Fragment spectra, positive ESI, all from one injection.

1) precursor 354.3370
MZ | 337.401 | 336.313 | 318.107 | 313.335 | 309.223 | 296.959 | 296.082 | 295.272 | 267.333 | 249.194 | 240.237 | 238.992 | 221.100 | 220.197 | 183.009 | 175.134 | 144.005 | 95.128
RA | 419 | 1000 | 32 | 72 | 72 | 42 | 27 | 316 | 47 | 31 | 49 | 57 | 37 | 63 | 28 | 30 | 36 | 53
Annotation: The ion is C22H44NO2+. A better scan would help confirm this. RT = 9.2 min

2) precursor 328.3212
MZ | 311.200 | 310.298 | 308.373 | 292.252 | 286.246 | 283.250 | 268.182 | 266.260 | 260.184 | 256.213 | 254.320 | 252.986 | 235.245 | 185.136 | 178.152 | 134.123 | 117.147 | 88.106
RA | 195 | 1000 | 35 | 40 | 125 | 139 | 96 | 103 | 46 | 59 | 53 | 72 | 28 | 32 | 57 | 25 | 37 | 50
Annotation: Tentative composition C20H42NO2+. Some main peaks are unassigned, so the spectrum may be mixed. RT = 8.9 min

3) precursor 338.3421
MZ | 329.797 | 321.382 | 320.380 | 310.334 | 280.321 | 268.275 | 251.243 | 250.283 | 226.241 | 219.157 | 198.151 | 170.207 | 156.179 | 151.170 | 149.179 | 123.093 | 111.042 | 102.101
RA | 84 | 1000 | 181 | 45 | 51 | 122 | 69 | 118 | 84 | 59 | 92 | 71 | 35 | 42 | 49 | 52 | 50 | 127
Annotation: Tentative composition C22H44NO+. A better scan would help confirm this. Some main peaks are unassigned, so the spectrum may be mixed. RT = 10.0 min

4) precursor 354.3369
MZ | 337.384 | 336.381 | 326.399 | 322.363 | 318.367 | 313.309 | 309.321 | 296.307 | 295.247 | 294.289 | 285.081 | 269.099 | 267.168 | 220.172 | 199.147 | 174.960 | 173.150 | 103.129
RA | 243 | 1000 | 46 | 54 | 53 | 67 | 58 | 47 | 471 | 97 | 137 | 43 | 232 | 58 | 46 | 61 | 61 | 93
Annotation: Tentative composition C22H44NO2+. A better scan would help confirm this. RT = 8.9 min

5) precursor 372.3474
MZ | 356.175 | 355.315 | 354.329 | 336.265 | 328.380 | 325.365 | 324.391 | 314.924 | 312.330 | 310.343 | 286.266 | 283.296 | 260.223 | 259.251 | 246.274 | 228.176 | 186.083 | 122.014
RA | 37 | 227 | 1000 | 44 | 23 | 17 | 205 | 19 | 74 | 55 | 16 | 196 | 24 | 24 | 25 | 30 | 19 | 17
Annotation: The ion is C22H46NO3+. Some main peaks are unassigned, so the spectrum may be mixed. RT = 8.5 min

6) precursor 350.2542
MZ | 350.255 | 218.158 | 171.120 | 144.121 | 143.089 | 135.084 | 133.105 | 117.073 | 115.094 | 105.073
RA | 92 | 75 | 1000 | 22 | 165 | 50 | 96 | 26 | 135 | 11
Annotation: Ranked ion formulas (unconfirmed): C18H40NOS2+ (score 0.17, explains 83%). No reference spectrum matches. RT = 8.8 min

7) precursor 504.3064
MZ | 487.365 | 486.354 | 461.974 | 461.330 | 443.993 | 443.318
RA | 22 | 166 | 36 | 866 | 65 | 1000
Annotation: The ion is C23H48NNaO7P+. A better scan would help confirm this. RT = 9.7 min

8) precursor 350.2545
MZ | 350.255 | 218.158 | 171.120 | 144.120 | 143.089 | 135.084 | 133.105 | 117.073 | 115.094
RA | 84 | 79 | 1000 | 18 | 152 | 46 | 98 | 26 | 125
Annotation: Ranked ion formulas (unconfirmed): C18H40NOS2+ (score 0.12, explains 83%). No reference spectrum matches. RT = 10.2 min

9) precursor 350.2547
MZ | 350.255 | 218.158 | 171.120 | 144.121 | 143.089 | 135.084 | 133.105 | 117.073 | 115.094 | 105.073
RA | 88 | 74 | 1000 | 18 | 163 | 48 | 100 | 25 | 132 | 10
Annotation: Ranked ion formulas (unconfirmed): C18H40NOS2+ (score 0.17, explains 83%). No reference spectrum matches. RT = 9.6 min

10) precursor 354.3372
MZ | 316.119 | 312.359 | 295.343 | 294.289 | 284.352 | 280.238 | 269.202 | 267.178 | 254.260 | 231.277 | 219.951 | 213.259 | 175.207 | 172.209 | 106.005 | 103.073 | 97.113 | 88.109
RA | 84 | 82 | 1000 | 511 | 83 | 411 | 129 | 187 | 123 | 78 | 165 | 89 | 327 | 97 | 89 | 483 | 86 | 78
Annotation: Tentative composition C22H44NO2+. A better scan would help confirm this. RT = 9.6 min

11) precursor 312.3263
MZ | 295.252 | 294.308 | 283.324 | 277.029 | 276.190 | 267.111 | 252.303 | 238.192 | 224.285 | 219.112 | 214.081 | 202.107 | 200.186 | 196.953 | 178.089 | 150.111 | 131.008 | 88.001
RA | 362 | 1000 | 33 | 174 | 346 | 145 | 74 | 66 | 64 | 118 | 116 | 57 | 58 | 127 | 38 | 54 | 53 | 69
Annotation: Tentative composition C20H42NO+. This ion alone may not settle the call. Some main peaks are unassigned, so the spectrum may be mixed. RT = 8.9 min

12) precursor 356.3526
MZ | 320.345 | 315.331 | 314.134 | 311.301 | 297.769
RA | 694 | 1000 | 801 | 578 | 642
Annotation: The ion is C22H46NO2+. RT = 9.0 min

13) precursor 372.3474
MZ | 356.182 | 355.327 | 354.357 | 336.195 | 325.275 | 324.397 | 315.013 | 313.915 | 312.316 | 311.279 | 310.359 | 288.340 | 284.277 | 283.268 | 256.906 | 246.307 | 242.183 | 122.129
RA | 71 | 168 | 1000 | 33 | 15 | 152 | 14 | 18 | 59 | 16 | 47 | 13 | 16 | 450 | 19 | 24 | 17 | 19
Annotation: Tentative composition C22H46NO3+. Some main peaks are unassigned, so the spectrum may be mixed. RT = 9.1 min

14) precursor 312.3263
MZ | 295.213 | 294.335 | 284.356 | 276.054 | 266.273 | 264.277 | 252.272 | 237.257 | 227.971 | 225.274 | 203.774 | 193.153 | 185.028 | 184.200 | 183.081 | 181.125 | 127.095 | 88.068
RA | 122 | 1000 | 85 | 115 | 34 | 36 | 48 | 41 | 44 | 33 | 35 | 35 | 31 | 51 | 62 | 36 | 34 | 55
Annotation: Tentative composition C20H42NO+. A better scan would help confirm this. Some main peaks are unassigned, so the spectrum may be mixed. RT = 9.1 min

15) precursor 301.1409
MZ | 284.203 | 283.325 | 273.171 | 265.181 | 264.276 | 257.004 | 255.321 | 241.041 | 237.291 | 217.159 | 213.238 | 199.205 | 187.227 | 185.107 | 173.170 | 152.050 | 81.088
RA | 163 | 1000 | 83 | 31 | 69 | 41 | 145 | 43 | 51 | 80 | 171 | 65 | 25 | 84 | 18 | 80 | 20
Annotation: Tentative composition C16H22NaO4+. This ion alone may not settle the call. RT = 10.1 min

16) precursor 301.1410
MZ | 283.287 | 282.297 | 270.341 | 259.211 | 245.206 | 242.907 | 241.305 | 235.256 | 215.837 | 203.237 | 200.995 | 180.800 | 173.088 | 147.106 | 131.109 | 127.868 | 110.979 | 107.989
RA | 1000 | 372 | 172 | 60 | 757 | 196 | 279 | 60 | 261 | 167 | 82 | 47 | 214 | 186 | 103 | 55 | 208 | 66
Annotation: The ion is C16H22NaO4+. This ion alone may not settle the call. Some main peaks are unassigned, so the spectrum may be mixed. RT = 9.5 min

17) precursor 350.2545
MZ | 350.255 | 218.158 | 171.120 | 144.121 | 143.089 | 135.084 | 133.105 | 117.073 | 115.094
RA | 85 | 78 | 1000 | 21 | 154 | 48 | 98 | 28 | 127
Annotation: Ranked ion formulas (unconfirmed): C18H40NOS2+ (score 0.20, explains 83%). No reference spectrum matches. RT = 9.0 min

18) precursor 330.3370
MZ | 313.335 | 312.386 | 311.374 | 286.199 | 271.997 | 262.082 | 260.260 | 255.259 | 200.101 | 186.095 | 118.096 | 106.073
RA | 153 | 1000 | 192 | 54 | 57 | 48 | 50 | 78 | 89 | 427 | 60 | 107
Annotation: Tentative composition C20H44NO2+. RT = 8.6 min

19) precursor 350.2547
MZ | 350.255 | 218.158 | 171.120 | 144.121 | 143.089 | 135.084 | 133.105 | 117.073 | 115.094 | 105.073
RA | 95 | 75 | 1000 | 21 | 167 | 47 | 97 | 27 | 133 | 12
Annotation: Ranked ion formulas (unconfirmed): C18H40NOS2+ (score 0.21, explains 83%). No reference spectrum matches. RT = 9.8 min

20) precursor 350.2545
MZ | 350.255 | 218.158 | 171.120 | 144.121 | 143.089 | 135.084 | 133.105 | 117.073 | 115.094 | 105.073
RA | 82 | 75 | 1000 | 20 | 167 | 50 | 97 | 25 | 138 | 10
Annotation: Ranked ion formulas (unconfirmed): C18H40NOS2+ (score 0.21, explains 83%). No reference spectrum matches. RT = 9.2 min

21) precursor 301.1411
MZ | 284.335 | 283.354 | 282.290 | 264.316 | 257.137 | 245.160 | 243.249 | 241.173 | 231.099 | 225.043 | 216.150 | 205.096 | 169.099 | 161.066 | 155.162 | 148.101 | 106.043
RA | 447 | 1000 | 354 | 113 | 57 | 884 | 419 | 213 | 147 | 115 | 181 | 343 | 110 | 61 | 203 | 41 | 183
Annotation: The ion is C16H22NaO4+. This ion alone may not settle the call. Some main peaks are unassigned, so the spectrum may be mixed. RT = 9.9 min

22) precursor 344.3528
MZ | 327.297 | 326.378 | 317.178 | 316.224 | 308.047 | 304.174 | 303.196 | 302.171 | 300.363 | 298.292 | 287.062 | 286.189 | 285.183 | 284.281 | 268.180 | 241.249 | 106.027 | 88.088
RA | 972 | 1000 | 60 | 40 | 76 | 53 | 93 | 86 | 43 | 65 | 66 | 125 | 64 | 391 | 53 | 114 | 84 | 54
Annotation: Tentative composition C21H46NO2+. RT = 10.0 min

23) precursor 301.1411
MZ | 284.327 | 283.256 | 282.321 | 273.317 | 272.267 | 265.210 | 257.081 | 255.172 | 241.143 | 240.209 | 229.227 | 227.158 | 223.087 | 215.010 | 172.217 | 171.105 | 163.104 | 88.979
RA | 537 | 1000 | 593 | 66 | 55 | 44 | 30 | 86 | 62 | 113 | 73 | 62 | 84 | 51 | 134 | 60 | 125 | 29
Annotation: The ion is C16H22NaO4+. A better scan would help confirm this. Some main peaks are unassigned, so the spectrum may be mixed. RT = 9.2 min

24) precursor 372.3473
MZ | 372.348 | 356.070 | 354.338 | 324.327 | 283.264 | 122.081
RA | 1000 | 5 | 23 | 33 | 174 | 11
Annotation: [M+H]+ of C22H45NO3; a weak lead is N,N-bis(2-hydroxyethyl)octadec-9-en-1-amine oxide, CCCCCCCCC=CCCCCCCCC[N+]([O-])(CCO)CCO or something close to it. RT = 8.8 min.
Candidates for C22H45NO3 [M+H]+, with the chance of each: 0.53 N,N-bis(2-hydroxyethyl)octadec-9-en-1-amine oxide, CCCCCCCCC=CCCCCCCCC[N+]([O-])(CCO)CCO; 0.47 something else
Peak formulas, by exact mass: m/z 122.081 C4H12NO3+; m/z 283.264 C18H35O2+; m/z 324.327 C21H42NO+; m/z 354.338 C22H44NO2+; m/z 372.348 precursor

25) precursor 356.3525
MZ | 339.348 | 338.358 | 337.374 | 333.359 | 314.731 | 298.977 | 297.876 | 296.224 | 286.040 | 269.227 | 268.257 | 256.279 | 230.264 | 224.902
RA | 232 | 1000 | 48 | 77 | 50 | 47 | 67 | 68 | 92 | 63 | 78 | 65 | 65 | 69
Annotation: Tentative composition C22H46NO2+. RT = 8.8 min

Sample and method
Organism or sample type: Homo sapiens
Mass spectrometer: LTQ Orbitrap Velos
Treatment: vehicle (DMSO)
Material: cultured cells (lipid extract)
Time: 72 h
Strain: Huh7 cell line
Method: positive ion mode lipidomics, LC-MS/MS
Study: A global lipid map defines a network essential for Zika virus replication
